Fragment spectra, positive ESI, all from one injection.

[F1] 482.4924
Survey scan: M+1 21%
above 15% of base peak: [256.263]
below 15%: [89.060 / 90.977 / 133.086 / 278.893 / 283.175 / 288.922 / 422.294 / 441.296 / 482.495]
Candidate ion formulas, none certain: C31H64NO2+ 0.58. If right, neutral C31H63NO2, [M+H]+. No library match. Retention time: 6.6 min. CE 25.

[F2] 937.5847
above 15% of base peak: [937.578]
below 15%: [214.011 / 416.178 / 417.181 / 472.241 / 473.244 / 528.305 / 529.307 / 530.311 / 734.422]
No confident formula. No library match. Retention time: 6.6 min. CE 25.

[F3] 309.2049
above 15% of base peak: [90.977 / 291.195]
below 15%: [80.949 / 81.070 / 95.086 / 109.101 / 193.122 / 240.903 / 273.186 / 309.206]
Best ion formula, uncertain: C18H29O4+. This ion alone may not settle the call. Much of the strong signal is not assigned to this ion. The spectrum may be mixed. Retention time: 6.6 min. CE 25.

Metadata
Organism or sample type: Homo sapiens
Acquired on: ABI Sciex 6600 TripleTOF
This injection: genotype: circLARP2 knockout; strain: PLC/PRF/5 (PLC) hepatocellular carcinoma cell line; material: Cultured cells; chromatography: HILIC; ACQUITY UPLC BEH Amide (100 x 2.1mm,1.7um)
Title: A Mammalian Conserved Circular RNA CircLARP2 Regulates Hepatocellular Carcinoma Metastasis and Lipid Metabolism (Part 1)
